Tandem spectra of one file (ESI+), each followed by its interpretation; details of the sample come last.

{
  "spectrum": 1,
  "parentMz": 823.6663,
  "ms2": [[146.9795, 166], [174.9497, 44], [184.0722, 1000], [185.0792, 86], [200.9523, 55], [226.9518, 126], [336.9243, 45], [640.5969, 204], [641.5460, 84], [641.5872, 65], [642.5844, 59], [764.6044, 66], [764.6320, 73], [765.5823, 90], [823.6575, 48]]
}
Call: Likely the lipid SM 43:4;O2 (C48H91N2O6P, [M+H]+). Estimated probability 0.76. RT = 500 s.
Fragment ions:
184.0722 C5H15NO4P+
642.5844 C42H76NO3+
764.6320 C46H87NO5P+ (C2H5NO lost)
765.5823 C44H82N2O6P+ (C4H10 lost)
823.6575 C48H92N2O6P+ (precursor)

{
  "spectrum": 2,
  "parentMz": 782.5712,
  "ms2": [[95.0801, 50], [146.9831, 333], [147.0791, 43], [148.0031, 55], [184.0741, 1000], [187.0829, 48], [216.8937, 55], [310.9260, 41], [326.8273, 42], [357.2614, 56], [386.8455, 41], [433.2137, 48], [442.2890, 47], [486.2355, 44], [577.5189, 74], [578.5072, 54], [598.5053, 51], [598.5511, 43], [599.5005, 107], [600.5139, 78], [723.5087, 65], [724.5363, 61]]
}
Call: A weak lead: PC 36:4, C44H80NO8P, [M+H]+. Estimated probability 0.58. RT = 511 s.
Fragment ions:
146.9831 C4H4O4P+
147.0791 C10H11O+
357.2614 C20H37O5+
442.2890 C20H45NO7P+
577.5189 C37H69O4+

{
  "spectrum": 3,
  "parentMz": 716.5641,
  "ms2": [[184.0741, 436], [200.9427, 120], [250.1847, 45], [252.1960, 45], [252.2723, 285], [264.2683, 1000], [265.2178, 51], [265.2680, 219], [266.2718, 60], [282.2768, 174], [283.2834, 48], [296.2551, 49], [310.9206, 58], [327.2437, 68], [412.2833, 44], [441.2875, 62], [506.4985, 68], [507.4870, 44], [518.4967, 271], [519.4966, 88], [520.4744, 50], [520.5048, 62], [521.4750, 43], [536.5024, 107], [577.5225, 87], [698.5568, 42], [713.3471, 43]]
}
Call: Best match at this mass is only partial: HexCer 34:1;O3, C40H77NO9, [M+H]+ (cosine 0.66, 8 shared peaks). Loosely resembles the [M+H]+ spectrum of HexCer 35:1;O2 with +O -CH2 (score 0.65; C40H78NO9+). Ranked ion formulas (unconfirmed): C40H78NO9+ (score 0.80, explains 71%). The first would be C40H77NO9 as [M+H]+. Assuming C40H78NO9+: peaks explained: 698.5568 C40H76NO8+, 577.5225 C37H69O4+, 536.5024 C34H66NO3+, 521.4750 C37H61O+, 520.5048 C34H66NO2+, 520.4744 C33H62NO3+, 519.4966 C38H63+, 518.4967 C34H64NO2+, 507.4870 C37H63+, 296.2551 C18H34NO2+, 282.2768 C18H36NO+, 265.2178 C17H29O2+, 264.2683 C18H34N+, 252.1960 C15H26NO2+, 184.0741 C12H10NO+. Precursor loses C6H12O6 to 536.5024. RT = 511 s

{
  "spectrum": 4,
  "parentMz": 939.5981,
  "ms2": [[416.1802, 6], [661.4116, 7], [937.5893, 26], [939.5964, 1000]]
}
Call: Ion formula probably C49H89NaO13P+. This scan alone may not settle the call. RT = 518 s

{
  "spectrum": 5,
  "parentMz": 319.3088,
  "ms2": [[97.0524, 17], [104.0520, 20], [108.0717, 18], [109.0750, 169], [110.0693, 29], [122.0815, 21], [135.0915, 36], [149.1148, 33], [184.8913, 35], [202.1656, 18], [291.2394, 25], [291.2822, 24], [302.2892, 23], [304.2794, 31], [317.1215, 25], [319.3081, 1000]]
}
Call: Ion formula probably C21H39N2+. This scan alone may not settle the call. RT = 527 s

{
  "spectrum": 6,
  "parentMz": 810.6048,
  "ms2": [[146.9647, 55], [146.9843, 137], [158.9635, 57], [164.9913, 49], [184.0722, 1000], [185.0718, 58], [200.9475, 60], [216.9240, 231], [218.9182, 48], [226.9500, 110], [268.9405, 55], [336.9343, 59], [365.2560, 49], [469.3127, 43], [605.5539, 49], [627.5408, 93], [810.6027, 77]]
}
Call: A weak lead: PC 38:4, C46H84NO8P, [M+H]+. Estimated probability 0.59. RT = 533 s.
Fragment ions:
146.9843 C4H4O4P+
184.0722 C5H15NO4P+
605.5539 C39H73O4+
810.6027 C46H85NO8P+ (precursor)

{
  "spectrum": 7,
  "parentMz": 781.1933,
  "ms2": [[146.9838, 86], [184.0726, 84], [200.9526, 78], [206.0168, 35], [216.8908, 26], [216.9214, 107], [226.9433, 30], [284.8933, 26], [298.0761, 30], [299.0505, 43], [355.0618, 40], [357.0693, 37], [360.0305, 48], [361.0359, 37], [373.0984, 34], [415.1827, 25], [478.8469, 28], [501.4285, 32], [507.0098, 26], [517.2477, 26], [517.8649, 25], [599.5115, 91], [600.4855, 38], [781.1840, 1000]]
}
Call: Likely siloxane background ion. This scan alone may not settle the call. Estimated probability 0.90. RT = 538 s

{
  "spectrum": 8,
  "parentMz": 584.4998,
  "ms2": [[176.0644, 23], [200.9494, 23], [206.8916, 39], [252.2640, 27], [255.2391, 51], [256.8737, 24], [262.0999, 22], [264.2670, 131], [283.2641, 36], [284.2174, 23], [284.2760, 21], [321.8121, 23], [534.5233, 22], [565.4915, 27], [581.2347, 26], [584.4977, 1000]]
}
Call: Ion formula probably C38H66NO3+. This scan alone may not settle the call. RT = 547 s

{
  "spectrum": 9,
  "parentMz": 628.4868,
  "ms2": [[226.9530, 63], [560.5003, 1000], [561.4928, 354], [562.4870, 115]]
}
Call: Ion formula probably C37H67NNaO5+. Another ion of the same compound would help confirm this. Estimated probability 0.55. RT = 565 s.
Fragment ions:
561.4928 C36H65O4+ (CH2NNaO lost)
562.4870 C35H64NO4+ (C2H3NaO lost)

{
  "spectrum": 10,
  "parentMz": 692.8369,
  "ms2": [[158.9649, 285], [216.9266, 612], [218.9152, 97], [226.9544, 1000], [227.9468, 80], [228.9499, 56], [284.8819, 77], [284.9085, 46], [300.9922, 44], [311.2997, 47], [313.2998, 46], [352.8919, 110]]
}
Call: Likely inorganic or metal-containing ion. Estimated probability 0.80. RT = 587 s

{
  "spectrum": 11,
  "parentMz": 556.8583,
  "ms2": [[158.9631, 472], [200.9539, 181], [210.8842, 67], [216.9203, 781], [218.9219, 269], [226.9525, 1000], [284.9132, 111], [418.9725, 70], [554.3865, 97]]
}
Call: Likely inorganic or metal-containing ion. Estimated probability 0.80. RT = 590 s

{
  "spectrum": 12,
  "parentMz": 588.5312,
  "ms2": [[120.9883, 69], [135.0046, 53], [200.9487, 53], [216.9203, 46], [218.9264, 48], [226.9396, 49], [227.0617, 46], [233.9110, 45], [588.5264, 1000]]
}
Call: Likely inorganic or metal-containing ion. This scan alone may not settle the call. Estimated probability 0.78. RT = 597 s

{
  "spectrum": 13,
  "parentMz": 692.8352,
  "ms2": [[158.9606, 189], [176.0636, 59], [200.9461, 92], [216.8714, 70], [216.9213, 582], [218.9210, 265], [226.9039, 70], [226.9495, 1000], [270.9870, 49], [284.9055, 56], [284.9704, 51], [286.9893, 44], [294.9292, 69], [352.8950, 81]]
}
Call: Likely inorganic or metal-containing ion. Estimated probability 0.80. RT = 598 s

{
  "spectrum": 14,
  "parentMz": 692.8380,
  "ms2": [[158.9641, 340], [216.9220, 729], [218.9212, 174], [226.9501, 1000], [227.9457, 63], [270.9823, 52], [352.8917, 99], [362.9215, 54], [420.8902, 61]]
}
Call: Likely inorganic or metal-containing ion. Estimated probability 0.80. RT = 600 s

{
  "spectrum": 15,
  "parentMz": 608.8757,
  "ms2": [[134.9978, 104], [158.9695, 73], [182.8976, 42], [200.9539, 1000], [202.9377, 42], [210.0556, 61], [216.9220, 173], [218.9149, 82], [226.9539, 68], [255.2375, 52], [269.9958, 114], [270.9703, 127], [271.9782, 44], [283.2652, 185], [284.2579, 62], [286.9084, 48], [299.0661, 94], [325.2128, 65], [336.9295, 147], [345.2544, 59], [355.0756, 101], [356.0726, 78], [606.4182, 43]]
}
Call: Likely inorganic or metal-containing ion. This scan alone may not settle the call. Estimated probability 0.78. RT = 601 s

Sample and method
Source given for the study: animalia
MS platform: maXis
Preparation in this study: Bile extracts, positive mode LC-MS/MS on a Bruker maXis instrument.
Material: bile
Method: positive mode LC-MS/MS, maXis
Project: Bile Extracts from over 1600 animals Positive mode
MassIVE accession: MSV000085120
